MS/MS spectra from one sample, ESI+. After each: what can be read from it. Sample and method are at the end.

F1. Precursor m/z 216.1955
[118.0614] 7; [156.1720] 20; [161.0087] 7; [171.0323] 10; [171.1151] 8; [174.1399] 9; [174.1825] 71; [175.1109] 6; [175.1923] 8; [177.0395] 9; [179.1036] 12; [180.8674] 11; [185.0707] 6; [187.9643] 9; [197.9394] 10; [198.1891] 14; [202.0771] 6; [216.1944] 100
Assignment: Tentative composition C12H26NO2+. Some main peaks are unassigned, so the spectrum may be mixed. RT 4.5 min.

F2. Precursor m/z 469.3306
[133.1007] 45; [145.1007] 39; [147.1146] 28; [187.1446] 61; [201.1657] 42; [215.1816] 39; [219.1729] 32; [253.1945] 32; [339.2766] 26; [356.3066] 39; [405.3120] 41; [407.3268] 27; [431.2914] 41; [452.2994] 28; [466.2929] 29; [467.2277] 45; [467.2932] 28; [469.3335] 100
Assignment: Neutral losses: NH3 to 452.2994, CH2O2 + H2O to 405.3120. Small ions: 145.1007 C11H13+, 133.1007 C10H13+. RT 4.5 min.

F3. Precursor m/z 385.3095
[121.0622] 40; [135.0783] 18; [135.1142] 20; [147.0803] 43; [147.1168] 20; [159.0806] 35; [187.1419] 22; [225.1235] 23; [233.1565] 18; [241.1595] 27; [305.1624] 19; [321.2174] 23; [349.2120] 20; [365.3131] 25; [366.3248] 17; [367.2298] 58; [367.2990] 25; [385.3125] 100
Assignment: Neutral losses: H2O to 367.2990. Small ions: 147.1168 C11H15+. RT 4.5 min.

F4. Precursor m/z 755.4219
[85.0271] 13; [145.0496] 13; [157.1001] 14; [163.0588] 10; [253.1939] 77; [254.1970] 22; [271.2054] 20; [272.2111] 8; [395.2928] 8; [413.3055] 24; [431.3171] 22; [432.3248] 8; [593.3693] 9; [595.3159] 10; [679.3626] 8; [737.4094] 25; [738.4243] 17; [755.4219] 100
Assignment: Likely formula C39H62O14 ([M+H]+, ion C39H63O14+). (p = 0.79). RT 4.6 min.
Fragment ions: 755.4219 = precursor; 737.4094 = C39H61O13+ loss of H2O; 679.3626 = C36H55O12+ loss of C3H8O2; 395.2928 = C27H39O2+; 271.2054 = C19H27O+; 253.1939 = C19H25+; 163.0588 = C6H11O5+; 157.1001 = C12H13+; 145.0496 = C6H9O4+; 85.0271 = C4H5O2+

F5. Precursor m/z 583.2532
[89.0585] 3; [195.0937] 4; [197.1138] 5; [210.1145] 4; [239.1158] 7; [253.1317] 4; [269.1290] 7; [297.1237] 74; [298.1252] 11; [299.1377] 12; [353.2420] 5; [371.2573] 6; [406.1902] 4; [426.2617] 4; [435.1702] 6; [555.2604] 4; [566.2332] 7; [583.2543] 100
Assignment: Likely formula C33H34N4O6 ([M+H]+, ion C33H35N4O6+). (p = 0.77). RT 4.6 min.
Ranked candidates for C33H34N4O6 [M+H]+: C=CC1=C(C)C(=O)NC1=Cc1[nH]c(Cc2[nH]c3c(c2CCC(=O)O)C(C)C2=C(C=C)C(=O)NC2=C3)c(CCC(=O)O)c1C (19%); COc1cn2c(c(Cc3c4n(cc(OC)c3=O)-c3c(ccnc3CC(C)C)C4O)c1=O)C(=O)c1ccnc(CC(C)C)c1-2 (in silico) (8%); other (73%)
Fragment ions: 583.2543 = precursor; 555.2604 = C32H35N4O5+ loss of CO; 406.1902 = C27H24N3O+; 299.1377 = C17H19N2O3+; 269.1290 = C21H17+; 253.1317 = C16H17N2O+; 239.1158 = C15H15N2O+

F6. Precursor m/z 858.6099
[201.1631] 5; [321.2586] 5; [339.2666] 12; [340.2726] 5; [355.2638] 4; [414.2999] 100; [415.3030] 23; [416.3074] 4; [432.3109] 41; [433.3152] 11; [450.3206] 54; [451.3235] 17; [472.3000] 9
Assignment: Tentative composition C50H84NO10+. This ion alone may not settle the call. (p = 0.61). RT 4.7 min.
Fragment ions: 450.3206 = C26H44NO5+; 432.3109 = C26H42NO4+; 414.2999 = C26H40NO3+; 339.2666 = C24H35O+; 201.1631 = C15H21+

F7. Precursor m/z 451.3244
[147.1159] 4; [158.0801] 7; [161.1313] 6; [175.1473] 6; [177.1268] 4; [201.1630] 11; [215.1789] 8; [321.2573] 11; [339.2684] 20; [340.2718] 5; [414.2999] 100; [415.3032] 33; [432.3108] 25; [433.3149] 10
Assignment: [M+H]+ of C26H43NO5: Glycoursodeoxycholic acid, CC(CCC(=O)NCC(=O)O)C1CCC2C3C(O)CC4CC(O)CCC4(C)C3CCC12C, or an isomer much like it. Likely class: Steroids and steroid derivatives. The selected precursor is its M+1 isotope peak. (p = 0.93). RT 4.7 min.

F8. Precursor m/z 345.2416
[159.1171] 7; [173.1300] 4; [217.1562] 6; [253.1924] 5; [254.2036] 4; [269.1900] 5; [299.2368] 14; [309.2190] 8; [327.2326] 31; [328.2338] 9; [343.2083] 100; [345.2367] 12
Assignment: Likely formula C22H32O3 ([M+H]+, ion C22H33O3+). Some main peaks are unassigned, so the spectrum may be mixed. RT 4.8 min.

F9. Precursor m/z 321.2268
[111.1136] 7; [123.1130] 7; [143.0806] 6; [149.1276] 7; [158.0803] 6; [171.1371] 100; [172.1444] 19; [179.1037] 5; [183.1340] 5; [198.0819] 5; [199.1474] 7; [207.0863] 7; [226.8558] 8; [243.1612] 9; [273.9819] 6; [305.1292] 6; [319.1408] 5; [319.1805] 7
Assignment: [M+H]+ of C16H32O6, probably 2-[2-[2-(2-hydroxyethoxy)ethoxy]ethoxy]ethyl octanoate, CCCCCCCC(=O)OCCOCCOCCOCCO. A better scan would help confirm this. (p = 0.74). RT 4.8 min.
Ranked candidates for C16H32O6 [M+H]+: 2-[2-[2-(2-hydroxyethoxy)ethoxy]ethoxy]ethyl octanoate, CCCCCCCC(=O)OCCOCCOCCOCCO (74%); other (26%)
Fragment ions: 207.0863 = C8H15O6+; 171.1371 = C10H19O2+

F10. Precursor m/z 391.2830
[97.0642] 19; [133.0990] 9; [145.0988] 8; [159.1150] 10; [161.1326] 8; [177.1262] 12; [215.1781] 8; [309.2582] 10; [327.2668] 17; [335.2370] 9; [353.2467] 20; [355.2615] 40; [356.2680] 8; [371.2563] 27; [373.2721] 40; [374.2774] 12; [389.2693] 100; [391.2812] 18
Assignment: Ion formula C24H39O4+; adduct and structure open. RT 4.8 min.

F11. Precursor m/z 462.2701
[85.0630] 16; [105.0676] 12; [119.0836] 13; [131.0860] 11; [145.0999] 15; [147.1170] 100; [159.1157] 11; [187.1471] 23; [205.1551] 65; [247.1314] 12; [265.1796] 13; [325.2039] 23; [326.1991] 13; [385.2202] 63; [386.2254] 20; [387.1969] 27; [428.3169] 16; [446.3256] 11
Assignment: Likely formula C22H36O9 ([M+NH4]+, ion C22H40NO9+). (p = 0.82). RT 4.9 min.
Fragment ions: 387.1969 = C19H31O8+ loss of C3H9NO; 385.2202 = C20H33O7+ loss of C2H7NO2; 265.1796 = C16H25O3+; 247.1314 = C15H19O3+; 187.1471 = C14H19+; 159.1157 = C12H15+; 147.1170 = C11H15+; 145.0999 = C11H13+; 119.0836 = C9H11+; 85.0630 = C5H9O+

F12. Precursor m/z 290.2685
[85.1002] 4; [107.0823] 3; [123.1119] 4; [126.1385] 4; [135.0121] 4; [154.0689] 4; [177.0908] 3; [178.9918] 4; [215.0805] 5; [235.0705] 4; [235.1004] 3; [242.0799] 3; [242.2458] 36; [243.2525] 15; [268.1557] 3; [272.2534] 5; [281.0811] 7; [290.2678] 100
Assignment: Tentative composition C16H36NO3+. (p = 0.80). RT 4.9 min.
Fragment ions: 290.2678 = precursor; 242.2458 = C15H32NO+ loss of CH4O2; 85.1002 = C6H13+

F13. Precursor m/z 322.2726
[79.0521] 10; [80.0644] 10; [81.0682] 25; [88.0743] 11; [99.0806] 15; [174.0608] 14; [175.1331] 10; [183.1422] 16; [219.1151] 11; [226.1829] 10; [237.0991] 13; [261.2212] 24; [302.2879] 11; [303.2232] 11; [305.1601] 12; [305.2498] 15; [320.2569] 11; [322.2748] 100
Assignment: Small ions: 99.0806 C6H11O+, 88.0743 C4H10NO+. RT 4.9 min.

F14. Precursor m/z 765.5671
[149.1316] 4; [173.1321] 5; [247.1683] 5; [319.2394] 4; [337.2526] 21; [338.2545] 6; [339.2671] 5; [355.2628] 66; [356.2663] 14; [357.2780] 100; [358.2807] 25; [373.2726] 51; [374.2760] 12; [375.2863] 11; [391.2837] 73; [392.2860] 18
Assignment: Tentative composition C48H77O7+. (p = 0.76). RT 5.0 min.
Fragment ions: 391.2837 = C24H39O4+; 375.2863 = C24H39O3+; 373.2726 = C24H37O3+; 357.2780 = C24H37O2+; 355.2628 = C24H35O2+; 339.2671 = C24H35O+; 337.2526 = C24H33O+; 319.2394 = C24H31+; 247.1683 = C16H23O2+; 173.1321 = C13H17+; 149.1316 = C11H17+

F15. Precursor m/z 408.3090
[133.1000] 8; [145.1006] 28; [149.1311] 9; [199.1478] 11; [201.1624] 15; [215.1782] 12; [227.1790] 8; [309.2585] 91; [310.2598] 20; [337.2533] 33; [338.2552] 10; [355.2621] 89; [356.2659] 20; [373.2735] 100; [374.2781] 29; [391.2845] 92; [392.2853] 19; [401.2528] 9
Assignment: [M+NH4]+ of C24H38O4; best candidate, uncertain: 12-Ketolithocholic acid, CC(CCC(=O)O)C1CCC2C3CCC4CC(O)CCC4(C)C3CC(=O)C12C. (p = 0.57). RT 5.0 min.
Ranked candidates for C24H38O4 [M+NH4]+: 12-Ketolithocholic acid, CC(CCC(=O)O)C1CCC2C3CCC4CC(O)CCC4(C)C3CC(=O)C12C (57%); 7beta-Hydroxy-12-oxo-5beta-cholan-24-oic Acid, CC(CCC(=O)O)C1CCC2C3C(O)CC4CCCCC4(C)C3CC(=O)C12C (7%); 3a,7k-chenodeoxy-cholic-acid, CC(CCC(=O)O)C1CCC2C3C(=O)CC4CC(O)CCC4(C)C3CCC12C (6%); other (30%)
Fragment ions: 391.2845 = C24H39O4+ loss of NH3; 373.2735 = C24H37O3+ loss of H2O + NH3; 355.2621 = C24H35O2+ loss of 2 H2O + NH3; 215.1782 = C16H23+; 201.1624 = C15H21+; 199.1478 = C15H19+; 149.1311 = C11H17+; 145.1006 = C11H13+; 133.1000 = C10H13+

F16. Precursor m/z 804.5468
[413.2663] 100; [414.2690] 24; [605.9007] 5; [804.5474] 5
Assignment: Ion formula C48H76NaO8+; adduct and structure open. The selected precursor is its M+1 isotope peak. (p = 0.91). RT 5.0 min.

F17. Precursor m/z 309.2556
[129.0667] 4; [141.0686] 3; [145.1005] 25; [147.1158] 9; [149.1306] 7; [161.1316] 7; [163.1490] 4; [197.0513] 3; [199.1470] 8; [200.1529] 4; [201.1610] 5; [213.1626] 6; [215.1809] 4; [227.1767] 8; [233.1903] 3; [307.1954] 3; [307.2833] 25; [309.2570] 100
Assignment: Tentative composition C23H33+. May be an in-source fragment. (p = 0.84). RT 5.1 min.
Fragment ions: 309.2570 = precursor; 227.1767 = C17H23+ loss of C6H10; 213.1626 = C16H21+ loss of C7H12; 201.1610 = C15H21+; 199.1470 = C15H19+; 161.1316 = C12H17+; 149.1306 = C11H17+; 147.1158 = C11H15+; 145.1005 = C11H13+; 141.0686 = C11H9+

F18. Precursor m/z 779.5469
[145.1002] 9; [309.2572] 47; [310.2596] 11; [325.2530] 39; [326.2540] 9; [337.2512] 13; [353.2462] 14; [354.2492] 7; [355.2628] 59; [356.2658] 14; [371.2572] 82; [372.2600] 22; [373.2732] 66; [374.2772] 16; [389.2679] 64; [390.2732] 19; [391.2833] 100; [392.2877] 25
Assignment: Small ions: 145.1002 C11H13+. RT 5.1 min.

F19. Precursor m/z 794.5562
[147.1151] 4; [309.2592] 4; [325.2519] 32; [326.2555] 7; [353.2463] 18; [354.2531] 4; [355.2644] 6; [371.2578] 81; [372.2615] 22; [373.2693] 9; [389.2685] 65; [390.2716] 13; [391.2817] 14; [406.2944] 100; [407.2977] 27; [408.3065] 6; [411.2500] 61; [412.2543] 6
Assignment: Tentative composition C48H76NO8+. This ion alone may not settle the call. (p = 0.81). RT 5.1 min.
Fragment ions: 411.2500 = C26H35O4+; 408.3065 = C24H42NO4+; 406.2944 = C24H40NO4+; 391.2817 = C24H39O4+; 373.2693 = C24H37O3+; 353.2463 = C24H33O2+; 325.2519 = C23H33O+; 147.1151 = C11H15+

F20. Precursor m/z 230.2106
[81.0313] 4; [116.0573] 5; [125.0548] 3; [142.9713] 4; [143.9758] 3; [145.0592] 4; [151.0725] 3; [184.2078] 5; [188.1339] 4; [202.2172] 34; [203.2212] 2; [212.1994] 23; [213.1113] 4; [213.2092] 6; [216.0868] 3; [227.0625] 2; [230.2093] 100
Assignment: Ion formula C13H28NO2+; adduct and structure open. A better scan would help confirm this. RT 5.1 min.

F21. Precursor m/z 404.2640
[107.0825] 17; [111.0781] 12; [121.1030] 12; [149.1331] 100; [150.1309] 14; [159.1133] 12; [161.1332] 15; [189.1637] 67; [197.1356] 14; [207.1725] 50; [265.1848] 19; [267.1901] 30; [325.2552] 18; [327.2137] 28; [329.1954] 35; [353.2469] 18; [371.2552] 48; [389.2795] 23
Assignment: Tentative composition C20H38NO7+. RT 5.2 min.

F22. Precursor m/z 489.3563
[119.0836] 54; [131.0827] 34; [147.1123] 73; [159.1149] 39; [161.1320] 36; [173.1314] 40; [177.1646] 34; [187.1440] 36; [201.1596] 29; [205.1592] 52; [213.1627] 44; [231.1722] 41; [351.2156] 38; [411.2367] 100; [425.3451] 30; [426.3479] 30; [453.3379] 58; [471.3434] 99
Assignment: Ion formula C30H49O5+; adduct and structure open. RT 5.2 min.

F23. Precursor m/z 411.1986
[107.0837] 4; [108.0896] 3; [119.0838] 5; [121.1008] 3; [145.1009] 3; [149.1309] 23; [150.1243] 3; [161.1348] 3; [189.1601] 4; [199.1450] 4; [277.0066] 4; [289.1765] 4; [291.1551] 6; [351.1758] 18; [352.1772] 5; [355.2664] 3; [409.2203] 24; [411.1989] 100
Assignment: Likely formula C19H32O8 ([M+Na]+, ion C19H32NaO8+). (p = 0.90). RT 5.2 min.
Fragment ions: 411.1989 = precursor; 351.1758 = C17H28NaO6+ loss of C2H4O2; 149.1309 = C11H17+; 145.1009 = C11H13+; 121.1008 = C9H13+; 119.0838 = C9H11+; 107.0837 = C8H11+

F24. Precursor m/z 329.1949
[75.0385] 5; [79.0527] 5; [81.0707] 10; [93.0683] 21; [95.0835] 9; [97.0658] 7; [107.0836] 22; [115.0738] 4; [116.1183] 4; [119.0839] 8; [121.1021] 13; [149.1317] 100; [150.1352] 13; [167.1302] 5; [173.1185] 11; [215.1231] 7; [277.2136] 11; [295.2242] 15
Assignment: Tentative composition C17H29O6+. (p = 0.57). RT 5.2 min.
Ranked candidates for C17H28O6 [M+H]+: 2-(1-adamantylmethoxy)-6-(hydroxymethyl)oxane-3,4,5-triol, OCC1OC(OCC23CC4CC(CC(C4)C2)C3)C(O)C(O)C1O (18%); other (82%)
Fragment ions: 149.1317 = C11H17+; 119.0839 = C9H11+; 115.0738 = C6H11O2+; 107.0836 = C8H11+; 93.0683 = C7H9+; 79.0527 = C6H7+

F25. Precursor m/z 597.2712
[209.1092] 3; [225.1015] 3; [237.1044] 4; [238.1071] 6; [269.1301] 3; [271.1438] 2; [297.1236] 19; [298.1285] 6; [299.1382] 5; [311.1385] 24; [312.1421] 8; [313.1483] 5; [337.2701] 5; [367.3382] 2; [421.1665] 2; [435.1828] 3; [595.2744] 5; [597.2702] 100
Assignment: Likely formula C34H36N4O6 ([M+H]+, ion C34H37N4O6+). Likely class: Tetrapyrroles and derivatives. (p = 0.84). RT 5.2 min.
Ranked candidates for C34H36N4O6 [M+H]+: C=CC1=C(C)C(C=c2[nH]c(=Cc3[nH]c(C=C4NC(=O)C(C)=C4C=C)c(C)c3CCC(=O)O)c(CCC(=O)OC)c2C)=NC1=O (in silico) (5%); C=CC1=C(C)C(C=c2[nH]c(=Cc3[nH]c(C=C4NC(=O)C(C)=C4C=C)c(C)c3CCC(=O)OC)c(CCC(=O)O)c2C)=NC1=O (in silico) (5%); other (90%)
Fragment ions: 597.2702 = precursor; 435.1828 = C32H23N2+; 421.1665 = C31H21N2+; 313.1483 = C13H21N4O5+; 299.1382 = C17H19N2O3+; 271.1438 = C16H19N2O2+; 269.1301 = C21H17+; 238.1071 = C12H16NO4+; 225.1015 = C14H13N2O+

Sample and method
Species: Homo sapiens
Mass spectrometer: maXis impact HD
Extract: 90% ethanol-water
Material: stool (fecal swab)
Method: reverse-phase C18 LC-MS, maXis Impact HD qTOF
Study: American Gut Phase 1 - Metabolomics
